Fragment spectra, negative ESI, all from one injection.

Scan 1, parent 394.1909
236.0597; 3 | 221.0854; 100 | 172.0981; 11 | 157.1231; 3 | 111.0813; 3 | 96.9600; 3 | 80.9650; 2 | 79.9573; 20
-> Fragments with one fitting formula: 172.0981 C8H14NO3-. Tentative formulas, best first: C17H32NO7S-, score 0.44. Energy setting: 27.5.

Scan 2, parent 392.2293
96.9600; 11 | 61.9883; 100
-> Tentative formulas, best first: C18H34NO8-, score 0.74. Energy setting: 27.5.

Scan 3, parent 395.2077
395.2086; 46 "C21H31O7- (precursor)" | 235.1340; 41 "C14H19O3-" | 207.1385; 4 | 191.1443; 15 "C13H19O-" | 175.1125; 3 | 152.9959; 40 | 115.0764; 100 "C6H11O2-" | 78.9590; 9
-> Ion C21H31O7-, likely [M-H]- of C21H32O7; structure open. Energy setting: 27.5.

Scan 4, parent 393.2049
393.2042; 32 "C18H34O7P- (precursor)" | 333.2063; 5 | 311.2230; 10 "C18H31O4-" | 233.1162; 4 | 211.1336; 3 | 152.9959; 100 "C3H6O5P-" | 96.9696; 5 "H2O4P-" | 78.9590; 40 "O3P-" | 59.0139; 3
-> Tentatively the lipid LPA 15:1 (C18H35O7P, [M-H]-). Energy setting: 27.5.

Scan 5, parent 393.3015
393.3019; 15 "C24H41O4- (precursor)" | 279.2331; 100 "C18H31O2-" | 131.0713; 53 "C6H11O3-" | 113.0607; 11 "C6H9O2-" | 85.0658; 7 "C5H9O-"
-> Tentatively 3-hydroxy hexanoic acid-C18:2, CCCCCC=CCC=CCCCCCCCC(=O)OC(CCC)CC(=O)O or a related isomer (C24H42O4, [M-H]-). Energy setting: 27.5.
Possible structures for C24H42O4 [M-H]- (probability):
3-hydroxy hexanoic acid-C18:2, CCCCCC=CCC=CCCCCCCCC(=O)OC(CCC)CC(=O)O 52%
5-[(9Z,12Z)-octadeca-9,12-dienoyl]oxyhexanoic acid, CCCCCC=CCC=CCCCCCCCC(=O)OC(C)CCCC(=O)O 18%
pentoxycarbonyl (9Z,12Z)-octadeca-9,12-dienoate, CCCCCC=CCC=CCCCCCCCC(=O)OC(=O)OCCCCC 5%
none of these 25%

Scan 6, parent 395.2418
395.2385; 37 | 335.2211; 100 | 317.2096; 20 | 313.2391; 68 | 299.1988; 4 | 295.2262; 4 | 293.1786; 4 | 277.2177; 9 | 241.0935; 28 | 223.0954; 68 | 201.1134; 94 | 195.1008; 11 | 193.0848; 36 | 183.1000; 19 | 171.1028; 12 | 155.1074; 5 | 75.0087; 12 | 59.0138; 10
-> Mass differences fit C2H4O2 to 335.2211. Fragments with one fitting formula: 171.1028 C9H15O3-, 75.0087 C2H3O3-, 59.0138 C2H3O2-. Energy setting: 27.5.

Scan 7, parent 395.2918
395.2920; 100 "C22H39N2O4- (precursor)" | 377.2811; 28 "C22H37N2O3-" | 333.2908; 1 "C21H37N2O-" | 306.2812; 7 "C20H36NO-" | 280.2644; 24 "C18H34NO-" | 140.9017; 1 | 131.0462; 20 "C4H7N2O3-" | 114.0196; 31 "C4H4NO3-" | 113.0356; 14 "C4H5N2O2-" | 96.0090; 24 "C4H2NO2-" | 89.0655; 1 | 87.0563; 1 "C3H7N2O-" | 71.0251; 2 "C2H3N2O-" | 70.0298; 17 "C3H4NO-" | 58.0298; 12 "C2H4NO-"
-> Likely the lipid FA 18:1 amide of asparagine (C22H40N2O4, [M-H]-). Energy setting: 27.5.

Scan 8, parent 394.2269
394.2274; 100 "C18H36NO6S- (precursor)" | 96.9601; 90 "HO4S-" | 61.9883; 3
-> Ion C18H36NO6S-, likely [M-H]- of C18H37NO6S; structure open. Energy setting: 27.5.
Possible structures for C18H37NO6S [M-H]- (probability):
CCCCCCCCCCCC=CCC(OS(=O)(=O)O)C(O)C(N)CO 18%
CC(C)CCCCCCCCC=CCC(OS(=O)(=O)O)C(O)C(N)CO 8%
CCCCCCCCCCCCCC=CC(O)C(N)C(O)OS(=O)(=O)O 5%
none of these 69%

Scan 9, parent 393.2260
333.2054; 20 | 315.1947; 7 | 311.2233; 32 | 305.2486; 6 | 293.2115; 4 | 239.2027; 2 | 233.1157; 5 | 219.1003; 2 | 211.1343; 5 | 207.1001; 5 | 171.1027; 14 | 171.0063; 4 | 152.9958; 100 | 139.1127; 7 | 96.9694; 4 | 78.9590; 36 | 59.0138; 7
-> Mass differences fit C2H4O2 to 333.2054. Fragments with one fitting formula: 171.1027 C9H15O3-, 139.1127 C9H15O-, 59.0138 C2H3O2-. Energy setting: 27.5.

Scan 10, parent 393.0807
295.1036; 100 "C11H19O9-" | 231.0987; 3 | 179.0559; 2 | 133.0506; 3 | 128.0354; 2 | 119.0349; 12 "C4H7O4-" | 115.0400; 25 "C5H7O3-" | 113.0243; 10 "C5H5O3-" | 110.9851; 6 "CH4O4P-" | 101.0244; 18 "C4H5O3-" | 97.0295; 2 | 96.9695; 55 "H2O4P-" | 96.9600; 8 | 89.0244; 35 "C3H5O3-" | 78.9591; 21 "O3P-" | 71.0138; 16 "C3H3O2-" | 59.0137; 31 "C2H3O2-"
-> Tentative composition C11H22O13P-. Energy setting: 27.5.

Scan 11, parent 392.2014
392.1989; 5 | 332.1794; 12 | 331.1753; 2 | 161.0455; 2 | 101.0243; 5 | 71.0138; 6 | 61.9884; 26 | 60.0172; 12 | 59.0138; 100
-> Tentative formulas, best first: C20H30N3O3S-, score 0.69. Assuming C20H30N3O3S-: main product ions: 332.1794 C18H26N3OS-, 101.0243 C4H5O3-, 71.0138 C3H3O2-, 59.0138 C2H3O2-. Energy setting: 27.5.

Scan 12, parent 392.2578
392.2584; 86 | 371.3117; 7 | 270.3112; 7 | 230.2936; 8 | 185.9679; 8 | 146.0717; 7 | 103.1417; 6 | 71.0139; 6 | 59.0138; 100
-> Fragments with one fitting formula: 71.0139 C3H3O2-, 59.0138 C2H3O2-. Tentative formulas, best first: C26H34NO2-, score 0.12. Energy setting: 27.5.

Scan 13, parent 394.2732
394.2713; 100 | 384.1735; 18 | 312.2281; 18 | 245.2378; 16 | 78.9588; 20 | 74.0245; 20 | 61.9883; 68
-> Tentative formulas, best first: C19H41NO5P-, score 0.54. Assuming C19H41NO5P-: peaks explained: 78.9588 O3P-, 74.0245 C2H4NO2-. Energy setting: 27.5.

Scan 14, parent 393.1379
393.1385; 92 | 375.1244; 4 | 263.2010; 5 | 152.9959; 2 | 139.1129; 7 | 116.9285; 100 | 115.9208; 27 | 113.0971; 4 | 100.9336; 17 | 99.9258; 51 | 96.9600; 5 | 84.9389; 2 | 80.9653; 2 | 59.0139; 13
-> Fragments with one fitting formula: 139.1129 C9H15O-, 59.0139 C2H3O2-. Energy setting: 27.5.

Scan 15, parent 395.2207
395.2205; 38 "C18H36O7P- (precursor)" | 241.2164; 5 | 171.0064; 2 | 152.9959; 100 "C3H6O5P-" | 96.9695; 4 "H2O4P-" | 78.9590; 40 "O3P-"
-> Likely the lipid LPA 15:0 (C18H37O7P, [M-H]-). Energy setting: 27.5.

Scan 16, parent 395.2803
395.2836; 8 "C23H39O5- (precursor)" | 377.2696; 3 | 349.3110; 4 | 321.2556; 2 | 279.2332; 100 "C18H31O2-"
-> Tentative composition C23H39O5-. Energy setting: 27.5.

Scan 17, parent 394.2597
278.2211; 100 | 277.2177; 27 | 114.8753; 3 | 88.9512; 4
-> Tentative composition C22H36NO5-. Much of the strong signal is not assigned to this ion. Energy setting: 27.5.

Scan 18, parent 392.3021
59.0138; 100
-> Fragments with one fitting formula: 59.0138 C2H3O2-. Tentative formulas, best first: C20H42NO6-, score 0.62. Energy setting: 27.5.

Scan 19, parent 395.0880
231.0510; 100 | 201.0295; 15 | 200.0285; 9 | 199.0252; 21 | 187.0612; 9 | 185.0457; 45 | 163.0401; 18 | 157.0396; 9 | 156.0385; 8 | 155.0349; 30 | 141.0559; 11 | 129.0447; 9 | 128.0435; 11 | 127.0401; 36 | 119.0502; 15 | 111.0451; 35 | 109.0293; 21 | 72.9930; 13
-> Tentative formulas, best first: C12H19N4O9S-, score 0.55. If right, neutral C12H20N4O9S, [M-H]-. Assuming C12H19N4O9S-: assigned ions: 231.0510 C9H11O7-, 199.0252 C8H7O6-, 187.0612 C8H11O5-, 185.0457 C8H9O5-, 163.0401 C9H7O3-, 155.0349 C7H7O4-, 141.0559 C7H9O3-, 127.0401 C6H7O3-, 119.0502 C8H7O-, 111.0451 C6H7O2-, 109.0293 C6H5O2-, 72.9930 C2HO3-. Energy setting: 27.5.

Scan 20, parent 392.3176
392.3178; 75 "C24H42NO3- (precursor)" | 130.0873; 100 "C6H12NO2-" | 128.1079; 2
-> Likely the lipid FA 18:2 amide of leucine (C24H43NO3, [M-H]-). Energy setting: 27.5.

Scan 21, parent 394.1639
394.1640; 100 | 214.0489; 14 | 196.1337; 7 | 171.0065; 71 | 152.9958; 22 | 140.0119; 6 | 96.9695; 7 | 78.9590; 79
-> Tentative formulas, best first: C16H29NO8P-, score 0.51. If right, neutral C16H30NO8P, [M-H]-. Assuming C16H29NO8P-: assigned ions: 214.0489 C5H13NO6P-, 196.1337 C11H18NO2-, 171.0065 C3H8O6P-, 152.9958 C3H6O5P-, 140.0119 C2H7NO4P-, 96.9695 H2O4P-, 78.9590 O3P-. Energy setting: 27.5.

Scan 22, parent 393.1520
393.1514; 31 "C15H25N2O10- (precursor)" | 303.1203; 24 "C12H19N2O7-" | 295.1030; 2 | 231.0988; 100 "C9H15N2O5-" | 229.1194; 2 | 213.0882; 31 "C9H13N2O4-" | 200.0569; 2 | 195.0781; 10 "C9H11N2O3-" | 169.0982; 8 "C8H13N2O2-" | 128.0353; 61 "C5H6NO3-" | 127.0515; 24 "C5H7N2O2-" | 110.9853; 5 | 102.0559; 32 "C4H8NO2-" | 101.0244; 5 "C4H5O3-" | 96.9696; 9 | 84.0453; 3 | 82.0299; 3 | 78.9591; 3
-> Ion C15H25N2O10-, likely [M-H]- of C15H26N2O10; structure open. Energy setting: 27.5.

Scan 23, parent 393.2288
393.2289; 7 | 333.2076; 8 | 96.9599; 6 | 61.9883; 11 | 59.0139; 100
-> Fragments with one fitting formula: 59.0139 C2H3O2-. Energy setting: 27.5.

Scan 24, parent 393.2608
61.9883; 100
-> Tentative formulas, best first: C18H37N2O7-, score 0.14. Energy setting: 27.5.

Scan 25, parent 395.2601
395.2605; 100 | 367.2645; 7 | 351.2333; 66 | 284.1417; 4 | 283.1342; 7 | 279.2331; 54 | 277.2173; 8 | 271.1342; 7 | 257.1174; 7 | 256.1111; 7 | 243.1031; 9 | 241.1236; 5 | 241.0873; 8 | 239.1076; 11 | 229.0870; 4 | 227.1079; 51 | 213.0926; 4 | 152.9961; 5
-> Mass differences fit CO to 367.2645. Tentative formulas, best first: C26H35O3-, score 0.76. If right, neutral C26H36O3, [M-H]-. Assuming C26H35O3-: peaks explained: 367.2645 C25H35O2-, 351.2333 C24H31O2-, 283.1342 C18H19O3-, 279.2331 C18H31O2-, 277.2173 C18H29O2-, 271.1342 C17H19O3-, 257.1174 C16H17O3-, 243.1031 C15H15O3-, 241.1236 C16H17O2-, 241.0873 C15H13O3-, 239.1076 C16H15O2-, 229.0870 C14H13O3-, 227.1079 C15H15O2-, 213.0926 C14H13O2-. Energy setting: 27.5.

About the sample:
Organism listed for the study: Coptis chinensis
MS platform: Q Exactive
Title: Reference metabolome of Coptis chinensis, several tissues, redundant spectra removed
